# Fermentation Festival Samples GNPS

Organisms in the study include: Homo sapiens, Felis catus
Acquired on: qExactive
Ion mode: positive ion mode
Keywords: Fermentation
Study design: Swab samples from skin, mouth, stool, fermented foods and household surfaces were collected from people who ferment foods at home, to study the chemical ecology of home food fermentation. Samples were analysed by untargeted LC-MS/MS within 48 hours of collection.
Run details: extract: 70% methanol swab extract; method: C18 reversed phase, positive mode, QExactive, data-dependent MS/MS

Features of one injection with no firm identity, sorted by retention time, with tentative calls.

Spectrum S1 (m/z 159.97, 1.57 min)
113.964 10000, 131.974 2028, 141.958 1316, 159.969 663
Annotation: Reads as inorganic or metal-containing ion. Confidence 0.80.

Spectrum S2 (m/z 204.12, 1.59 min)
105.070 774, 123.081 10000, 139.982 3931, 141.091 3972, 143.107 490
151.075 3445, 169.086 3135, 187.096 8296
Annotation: Formula: undetermined. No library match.

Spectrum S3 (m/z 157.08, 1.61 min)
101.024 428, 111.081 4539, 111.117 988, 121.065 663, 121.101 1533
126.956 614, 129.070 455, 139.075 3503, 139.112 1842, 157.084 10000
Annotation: Low-mass fragments fit 121.101 C9H13+. Formula: undetermined. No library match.

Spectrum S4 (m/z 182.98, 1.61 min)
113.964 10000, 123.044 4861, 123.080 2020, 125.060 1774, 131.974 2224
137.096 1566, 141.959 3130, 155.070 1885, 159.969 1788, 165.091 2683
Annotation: Formula: undetermined. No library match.

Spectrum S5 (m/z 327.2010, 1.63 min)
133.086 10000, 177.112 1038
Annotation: Low-mass fragments fit 133.086 C6H13O3+. Possible markers: 133.086 (polyethylene glycol unit). Formula: undetermined. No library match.

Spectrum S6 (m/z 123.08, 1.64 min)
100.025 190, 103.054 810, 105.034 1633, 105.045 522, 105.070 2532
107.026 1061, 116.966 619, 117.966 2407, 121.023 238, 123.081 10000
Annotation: Low-mass fragments fit 105.070 C8H9+. Formula: undetermined. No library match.

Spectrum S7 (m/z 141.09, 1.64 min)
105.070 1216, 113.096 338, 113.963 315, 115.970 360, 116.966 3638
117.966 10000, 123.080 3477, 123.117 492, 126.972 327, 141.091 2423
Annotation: Low-mass fragments fit 123.080 C8H11O+. Formula: undetermined. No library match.

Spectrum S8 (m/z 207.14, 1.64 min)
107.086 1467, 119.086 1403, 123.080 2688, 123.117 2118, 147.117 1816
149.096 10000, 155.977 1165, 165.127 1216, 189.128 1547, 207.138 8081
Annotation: Low-mass fragments fit 165.127 C11H17O+, 119.086 C9H11+, 107.086 C8H11+. Formula: undetermined. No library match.

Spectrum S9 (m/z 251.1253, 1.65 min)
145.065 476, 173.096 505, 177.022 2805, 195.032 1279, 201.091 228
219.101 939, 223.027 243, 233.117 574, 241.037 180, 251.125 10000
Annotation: Formula: undetermined. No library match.

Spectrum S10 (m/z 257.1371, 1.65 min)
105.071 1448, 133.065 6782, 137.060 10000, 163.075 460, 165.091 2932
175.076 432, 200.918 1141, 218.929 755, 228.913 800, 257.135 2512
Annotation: Low-mass fragments fit 105.071 C8H9+. Formula: undetermined. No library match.

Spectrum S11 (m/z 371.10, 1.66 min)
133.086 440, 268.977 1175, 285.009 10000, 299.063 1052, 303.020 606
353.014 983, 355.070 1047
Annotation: Reads as siloxane background ion. Confidence 0.95.

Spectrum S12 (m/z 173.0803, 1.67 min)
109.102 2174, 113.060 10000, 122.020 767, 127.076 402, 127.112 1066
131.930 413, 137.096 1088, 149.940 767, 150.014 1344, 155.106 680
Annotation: Low-mass fragments fit 113.060 C6H9O2+. Formula: undetermined. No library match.

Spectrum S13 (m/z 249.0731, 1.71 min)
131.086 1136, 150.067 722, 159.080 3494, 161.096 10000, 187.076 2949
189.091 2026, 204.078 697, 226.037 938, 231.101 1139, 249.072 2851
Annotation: Formula: undetermined. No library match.

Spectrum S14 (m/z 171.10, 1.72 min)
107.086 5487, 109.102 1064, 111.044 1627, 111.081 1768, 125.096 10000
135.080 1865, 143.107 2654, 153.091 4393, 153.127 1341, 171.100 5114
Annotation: Low-mass fragments fit 143.107 C8H15O2+, 125.096 C8H13O+, 111.081 C7H11O+, 111.044 C6H7O2+, 109.102 C8H13+, 107.086 C8H11+. Formula: undetermined. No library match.

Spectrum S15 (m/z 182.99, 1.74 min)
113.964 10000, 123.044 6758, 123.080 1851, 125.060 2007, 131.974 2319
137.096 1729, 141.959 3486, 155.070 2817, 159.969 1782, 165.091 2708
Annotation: Reads as inorganic or metal-containing ion. This scan alone may not settle the call. Confidence 0.78.

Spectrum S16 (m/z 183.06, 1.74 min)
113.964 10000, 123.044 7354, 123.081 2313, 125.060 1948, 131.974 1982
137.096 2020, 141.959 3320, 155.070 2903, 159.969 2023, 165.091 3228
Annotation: Low-mass fragments fit 123.081 C8H11O+. Formula: undetermined. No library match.

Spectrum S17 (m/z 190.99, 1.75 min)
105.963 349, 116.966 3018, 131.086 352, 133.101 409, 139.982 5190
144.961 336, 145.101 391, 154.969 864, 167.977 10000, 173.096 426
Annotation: Reads as inorganic or metal-containing ion. Confidence 0.80.

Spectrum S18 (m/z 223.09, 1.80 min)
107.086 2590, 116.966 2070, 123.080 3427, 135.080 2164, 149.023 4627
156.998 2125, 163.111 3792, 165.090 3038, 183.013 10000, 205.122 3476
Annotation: Low-mass fragments fit 135.080 C9H11O+, 123.080 C8H11O+, 107.086 C8H11+. Formula: undetermined. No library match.

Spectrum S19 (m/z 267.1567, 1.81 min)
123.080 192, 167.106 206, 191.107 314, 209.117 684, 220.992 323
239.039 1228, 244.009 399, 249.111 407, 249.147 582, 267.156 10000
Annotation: Formula: undetermined. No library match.

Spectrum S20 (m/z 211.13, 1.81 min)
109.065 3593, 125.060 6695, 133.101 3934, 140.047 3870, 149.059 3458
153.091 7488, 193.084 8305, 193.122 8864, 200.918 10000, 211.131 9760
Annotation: Formula: undetermined. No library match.

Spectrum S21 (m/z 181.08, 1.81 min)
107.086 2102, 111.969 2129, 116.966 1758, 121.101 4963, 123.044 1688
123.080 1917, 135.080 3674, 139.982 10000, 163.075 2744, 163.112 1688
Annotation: Low-mass fragments fit 121.101 C9H13+, 107.086 C8H11+. Formula: undetermined. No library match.

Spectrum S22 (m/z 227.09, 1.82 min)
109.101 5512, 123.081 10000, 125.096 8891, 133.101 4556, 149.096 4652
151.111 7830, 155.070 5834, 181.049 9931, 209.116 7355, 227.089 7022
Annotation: Low-mass fragments fit 149.096 C10H13O+, 125.096 C8H13O+, 123.081 C8H11O+, 109.101 C8H13+. Formula: undetermined. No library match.

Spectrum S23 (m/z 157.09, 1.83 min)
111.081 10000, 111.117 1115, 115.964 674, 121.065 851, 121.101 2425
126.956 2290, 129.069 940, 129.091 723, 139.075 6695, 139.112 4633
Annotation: Low-mass fragments fit 129.069 C10H9+. Formula: undetermined. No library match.

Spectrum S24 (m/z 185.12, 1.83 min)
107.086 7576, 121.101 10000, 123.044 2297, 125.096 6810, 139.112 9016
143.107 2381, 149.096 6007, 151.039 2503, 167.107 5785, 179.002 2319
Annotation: Formula: undetermined. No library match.

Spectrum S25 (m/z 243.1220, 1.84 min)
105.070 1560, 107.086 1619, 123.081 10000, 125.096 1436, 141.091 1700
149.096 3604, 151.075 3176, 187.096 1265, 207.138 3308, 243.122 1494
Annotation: Low-mass fragments fit 149.096 C10H13O+, 125.096 C8H13O+, 123.081 C8H11O+, 107.086 C8H11+, 105.070 C8H9+. Formula: undetermined. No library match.

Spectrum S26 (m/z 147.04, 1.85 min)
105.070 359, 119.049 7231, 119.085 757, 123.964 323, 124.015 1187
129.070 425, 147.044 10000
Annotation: Formula: undetermined. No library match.

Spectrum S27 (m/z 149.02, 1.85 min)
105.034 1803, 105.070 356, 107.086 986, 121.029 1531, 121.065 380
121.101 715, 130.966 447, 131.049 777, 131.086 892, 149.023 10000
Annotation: Formula: undetermined. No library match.

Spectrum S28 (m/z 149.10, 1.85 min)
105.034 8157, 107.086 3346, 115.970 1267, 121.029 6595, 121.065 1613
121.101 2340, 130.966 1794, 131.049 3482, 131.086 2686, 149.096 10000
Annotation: Formula: undetermined. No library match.

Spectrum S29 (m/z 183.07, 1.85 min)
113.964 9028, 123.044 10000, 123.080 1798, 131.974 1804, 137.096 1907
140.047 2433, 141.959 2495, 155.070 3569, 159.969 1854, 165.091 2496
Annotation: Low-mass fragments fit 137.096 C9H13O+, 123.080 C8H11O+. Formula: undetermined. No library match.

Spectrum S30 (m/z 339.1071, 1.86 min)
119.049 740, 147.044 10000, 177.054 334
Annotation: Formula: undetermined. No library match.
